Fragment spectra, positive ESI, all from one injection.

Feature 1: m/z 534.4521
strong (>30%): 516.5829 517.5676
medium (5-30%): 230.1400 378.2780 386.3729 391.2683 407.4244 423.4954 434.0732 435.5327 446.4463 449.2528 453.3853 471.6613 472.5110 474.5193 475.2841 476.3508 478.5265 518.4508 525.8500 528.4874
Ion formula probably C33H60NO4+. This scan alone may not settle the call. Some main peaks are unassigned, so the spectrum may be mixed. Elutes at 45.4 min.

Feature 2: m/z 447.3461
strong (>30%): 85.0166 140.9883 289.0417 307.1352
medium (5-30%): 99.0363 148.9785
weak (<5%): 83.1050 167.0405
Ion formula probably C28H47O4+. This scan alone may not settle the call. Some main peaks are unassigned, so the spectrum may be mixed. Elutes at 45.4 min.

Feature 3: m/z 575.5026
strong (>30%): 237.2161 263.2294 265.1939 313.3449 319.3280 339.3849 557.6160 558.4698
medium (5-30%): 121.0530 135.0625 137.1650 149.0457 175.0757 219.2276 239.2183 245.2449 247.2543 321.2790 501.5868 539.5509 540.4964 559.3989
Ion formula probably C37H67O4+. Elutes at 45.4 min.

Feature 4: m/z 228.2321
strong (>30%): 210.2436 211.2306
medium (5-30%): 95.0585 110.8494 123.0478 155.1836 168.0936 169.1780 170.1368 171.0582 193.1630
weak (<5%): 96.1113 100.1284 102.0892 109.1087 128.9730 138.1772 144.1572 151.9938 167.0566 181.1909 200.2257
Ion formula probably C14H30NO+. Some main peaks are unassigned, so the spectrum may be mixed. Elutes at 45.6 min.

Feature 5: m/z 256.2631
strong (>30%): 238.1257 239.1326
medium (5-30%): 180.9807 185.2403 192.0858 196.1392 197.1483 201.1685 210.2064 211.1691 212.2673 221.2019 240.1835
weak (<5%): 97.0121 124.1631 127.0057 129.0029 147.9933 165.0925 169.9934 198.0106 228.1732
Ion formula probably C16H34NO+. Elutes at 45.6 min.

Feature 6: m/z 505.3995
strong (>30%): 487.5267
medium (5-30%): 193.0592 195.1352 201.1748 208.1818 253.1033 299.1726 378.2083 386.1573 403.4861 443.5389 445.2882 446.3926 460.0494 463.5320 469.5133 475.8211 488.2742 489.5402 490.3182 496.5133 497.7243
Ion formula probably C30H53N2O4+. This scan alone may not settle the call. Some main peaks are unassigned, so the spectrum may be mixed. Elutes at 45.6 min.

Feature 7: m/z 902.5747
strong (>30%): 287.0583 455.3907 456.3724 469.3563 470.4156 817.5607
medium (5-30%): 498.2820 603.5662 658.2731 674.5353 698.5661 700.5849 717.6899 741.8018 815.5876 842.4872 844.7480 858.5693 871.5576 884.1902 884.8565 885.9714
Ion formula probably C47H85NO13P+. Elutes at 46.1 min.

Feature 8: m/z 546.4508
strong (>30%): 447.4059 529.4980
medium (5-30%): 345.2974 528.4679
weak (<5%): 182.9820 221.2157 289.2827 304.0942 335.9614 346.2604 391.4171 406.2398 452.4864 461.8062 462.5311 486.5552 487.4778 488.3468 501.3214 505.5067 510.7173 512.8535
Ion formula probably C34H60NO4+. This scan alone may not settle the call. Elutes at 46.1 min.
Assigned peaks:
  447.4059 C29H53NO2+•

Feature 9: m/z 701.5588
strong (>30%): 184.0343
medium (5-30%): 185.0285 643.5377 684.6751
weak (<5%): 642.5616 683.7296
Ion formula probably C39H78N2O6P+. This scan alone may not settle the call. Some main peaks are unassigned, so the spectrum may be mixed. Elutes at 46.2 min.

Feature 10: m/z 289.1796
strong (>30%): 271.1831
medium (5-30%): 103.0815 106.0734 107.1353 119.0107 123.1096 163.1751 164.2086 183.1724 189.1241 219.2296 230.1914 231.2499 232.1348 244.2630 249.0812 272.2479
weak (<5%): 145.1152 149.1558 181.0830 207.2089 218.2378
Ion formula probably C18H25O3+. This scan alone may not settle the call. Some main peaks are unassigned, so the spectrum may be mixed. Elutes at 46.2 min.

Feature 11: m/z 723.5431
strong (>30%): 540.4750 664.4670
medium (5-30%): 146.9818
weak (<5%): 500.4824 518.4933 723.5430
A weak lead: SM 34:2;O2, C39H77N2O6P, [M+Na]+. Elutes at 46.2 min.
Assigned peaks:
  146.9818 C2H5NaO4P+
  540.4750 C34H63NNaO2+
  664.4670 C36H68NNaO6P+ (loss of C3H9N)
  723.5430 C39H77N2NaO6P+ (precursor)

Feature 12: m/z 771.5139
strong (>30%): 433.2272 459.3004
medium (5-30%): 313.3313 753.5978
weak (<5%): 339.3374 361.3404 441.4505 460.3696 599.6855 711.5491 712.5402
Ion formula probably C40H77NaO10P+. This scan alone may not settle the call. Some main peaks are unassigned, so the spectrum may be mixed. Elutes at 46.5 min.

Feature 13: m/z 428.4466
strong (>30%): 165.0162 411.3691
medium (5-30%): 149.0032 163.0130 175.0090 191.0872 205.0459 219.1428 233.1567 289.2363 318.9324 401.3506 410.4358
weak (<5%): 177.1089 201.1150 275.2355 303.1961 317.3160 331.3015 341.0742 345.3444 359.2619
Ion formula probably C27H58NO2+. This scan alone may not settle the call. Some main peaks are unassigned, so the spectrum may be mixed. Elutes at 46.6 min.

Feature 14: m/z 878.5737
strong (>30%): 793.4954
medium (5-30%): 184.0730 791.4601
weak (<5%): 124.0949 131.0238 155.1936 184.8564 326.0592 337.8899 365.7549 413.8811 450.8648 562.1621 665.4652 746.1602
Ion formula probably C45H85NO13P+. Another ion of the same compound would help confirm this. Elutes at 46.7 min.

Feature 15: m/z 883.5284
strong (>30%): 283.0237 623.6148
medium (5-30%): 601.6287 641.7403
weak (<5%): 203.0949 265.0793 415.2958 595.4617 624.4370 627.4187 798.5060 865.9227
Ion C45H81NaO13P+, likely [M+Na]+ of C45H81O13P; structure open. Class: Glycerophospholipids. This scan alone may not settle the call. Elutes at 46.8 min.

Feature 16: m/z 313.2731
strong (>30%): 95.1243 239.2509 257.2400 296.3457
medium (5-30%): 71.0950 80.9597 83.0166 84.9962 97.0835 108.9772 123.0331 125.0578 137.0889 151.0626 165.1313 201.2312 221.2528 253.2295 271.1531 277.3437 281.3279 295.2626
Ion formula C19H37O3+; adduct and structure open. This scan alone may not settle the call. Elutes at 46.8 min.

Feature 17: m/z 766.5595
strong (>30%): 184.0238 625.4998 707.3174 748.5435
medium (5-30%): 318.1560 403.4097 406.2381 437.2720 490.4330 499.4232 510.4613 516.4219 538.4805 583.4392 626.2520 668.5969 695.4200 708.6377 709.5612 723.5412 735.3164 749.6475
Ion formula probably C40H81NO10P+. This scan alone may not settle the call. Elutes at 46.9 min.

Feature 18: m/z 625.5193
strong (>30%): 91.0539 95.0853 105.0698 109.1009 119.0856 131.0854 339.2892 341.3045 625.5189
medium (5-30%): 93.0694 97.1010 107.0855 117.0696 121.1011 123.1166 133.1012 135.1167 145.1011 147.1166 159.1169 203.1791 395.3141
Ion formula probably C41H69O4+. Elutes at 47.0 min.
Assigned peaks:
  91.0539 C7H7+
  93.0694 C7H9+
  95.0853 C7H11+
  97.1010 C7H13+
  105.0698 C8H9+
  107.0855 C8H11+
  109.1009 C8H13+
  117.0696 C9H9+
  119.0856 C9H11+
  121.1011 C9H13+
  123.1166 C9H15+
  131.0854 C10H11+
  133.1012 C10H13+
  135.1167 C10H15+
  145.1011 C11H13+
  147.1166 C11H15+
  159.1169 C12H15+
  203.1791 C15H23+
  339.2892 C21H39O3+
  341.3045 C21H41O3+
  395.3141 C24H43O4+
  625.5189 C41H69O4+ (precursor)

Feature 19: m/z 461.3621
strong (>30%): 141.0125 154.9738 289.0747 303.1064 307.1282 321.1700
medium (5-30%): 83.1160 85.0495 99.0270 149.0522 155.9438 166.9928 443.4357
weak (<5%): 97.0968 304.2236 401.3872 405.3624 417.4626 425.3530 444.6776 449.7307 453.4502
Ion formula C29H49O4+; adduct and structure open. This scan alone may not settle the call. Some main peaks are unassigned, so the spectrum may be mixed. Elutes at 47.1 min.

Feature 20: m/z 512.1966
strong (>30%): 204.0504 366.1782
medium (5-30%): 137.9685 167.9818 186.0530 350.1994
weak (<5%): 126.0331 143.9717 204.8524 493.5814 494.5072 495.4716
Tentatively globo-H, CC(=O)NC1C(O)OC(CO)C(O)C1OC1OC(CO)C(O)C(O)C1OC1OC(C)C(O)C(O)C1O or a related isomer (C20H35NO15, [M+H-H2O]+). Class: Organooxygen compounds. This scan alone may not settle the call. Elutes at 47.2 min.
Assigned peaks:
  204.0504 C7H10NO6+
Chance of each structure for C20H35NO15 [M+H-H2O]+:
  globo-H, CC(=O)NC1C(O)OC(CO)C(O)C1OC1OC(CO)C(O)C(O)C1OC1OC(C)C(O)C(O)C1O, p=0.28
  Glycan Le-X Trisaccharide, CC(=O)NC1C(O)OC(CO)C(OC2OC(CO)C(O)C(O)C2O)C1OC1OC(C)C(O)C(O)C1O, p=0.07
  Glycan Le-A Trisaccharide, CC(=O)NC1C(O)OC(CO)C(OC2OC(C)C(O)C(O)C2O)C1OC1OC(CO)C(O)C(O)C1O, p=0.05
  none of these, p=0.60

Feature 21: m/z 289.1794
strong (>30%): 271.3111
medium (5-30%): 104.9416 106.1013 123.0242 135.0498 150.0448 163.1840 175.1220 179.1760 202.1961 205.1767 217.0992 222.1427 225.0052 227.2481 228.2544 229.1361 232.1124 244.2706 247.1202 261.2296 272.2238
Ion formula probably C18H25O3+. This scan alone may not settle the call. Some main peaks are unassigned, so the spectrum may be mixed. Elutes at 47.3 min.

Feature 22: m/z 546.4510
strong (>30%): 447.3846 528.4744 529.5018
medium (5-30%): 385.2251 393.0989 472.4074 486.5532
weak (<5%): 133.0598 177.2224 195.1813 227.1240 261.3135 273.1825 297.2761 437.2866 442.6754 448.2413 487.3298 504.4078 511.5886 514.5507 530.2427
Ion formula probably C34H60NO4+. Elutes at 47.3 min.

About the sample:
Organism: Homo sapiens
Mass spectrometer: LTQ Orbitrap Velos
Treatment: MERS-CoV expressing RFP infection
Material: Calu-3 2B4 cells
Method: lipidomics, positive mode
Time: 0 hours
Study: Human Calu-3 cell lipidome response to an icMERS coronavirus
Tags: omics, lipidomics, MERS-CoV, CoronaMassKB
